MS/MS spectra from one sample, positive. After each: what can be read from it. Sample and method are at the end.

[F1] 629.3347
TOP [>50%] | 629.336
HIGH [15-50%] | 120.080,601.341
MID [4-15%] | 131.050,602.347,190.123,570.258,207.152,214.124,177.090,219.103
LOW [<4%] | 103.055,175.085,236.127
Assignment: Tentative composition C36H45N4O6+. Eluted at 2.5 min.
Assigned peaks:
103.055 = C8H7+
120.080 = C8H10N+
131.050 = C9H7O+
177.090 = C11H13O2+
190.123 = C12H16NO+
214.124 = C14H16NO+
219.103 = C13H15O3+
236.127 = C13H18NO3+
570.258 = C33H36N3O6+ loss of C3H9N
601.341 = C35H45N4O5+ loss of CO
629.336 = C36H45N4O6+ (precursor)

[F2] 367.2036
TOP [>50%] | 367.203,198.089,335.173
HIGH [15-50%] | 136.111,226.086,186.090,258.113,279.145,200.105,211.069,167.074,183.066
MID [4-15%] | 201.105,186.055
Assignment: Likely 16-methoxy-tabersonine, CCC12C=CCN3CCC4(C(=C(C(=O)OC)C1)Nc1cc(OC)ccc14)C32 (C22H26N2O3, [M+H]+). Likely class: Plumeran-type alkaloids. Eluted at 2.6 min.
Assigned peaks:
136.111 = C9H14N+
186.055 = C11H8NO2+ loss of C11H19NO
186.090 = C12H12NO+ loss of C10H15NO2
198.089 = C13H12NO+ loss of C9H15NO2
200.105 = C13H14NO+ loss of C9H13NO2
226.086 = C14H12NO2+ loss of C8H15NO
258.113 = C15H16NO3+ loss of C7H11N
335.173 = C21H23N2O2+ loss of CH4O
367.203 = C22H27N2O3+ (precursor)
Possible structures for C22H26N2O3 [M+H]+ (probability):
16-methoxy-tabersonine, CCC12C=CCN3CCC4(C(=C(C(=O)OC)C1)Nc1cc(OC)ccc14)C32 (80%)
Melodinine N, CCC12C=CCN3CCC4(C(=C(C(=O)OC)C1)Nc1cc(O)c(C)cc14)C32 (13%)
none of these (7%)

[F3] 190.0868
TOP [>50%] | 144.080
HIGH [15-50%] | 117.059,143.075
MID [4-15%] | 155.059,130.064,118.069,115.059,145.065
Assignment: Ion C11H12NO2+, likely [M+H]+ of C11H11NO2; structure open. Eluted at 2.6 min.
Assigned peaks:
130.064 = C9H8N+ loss of C2H4O2
144.080 = C10H10N+ loss of CH2O2
145.065 = C10H9O+ loss of CH3NO

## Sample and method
Acquired on: Maxis II HD Bruker q-TOF
Study design: A spectral library of natural product standards from the NIH NGC collection, analysed by untargeted LC-MS/MS in positive ionization mode. Each run is a pooled well of pure compounds from a 96-well plate, so there are no experimental groups to compare.
Run type: standard
Material: furo[3,2-g]chromen-7-one
Data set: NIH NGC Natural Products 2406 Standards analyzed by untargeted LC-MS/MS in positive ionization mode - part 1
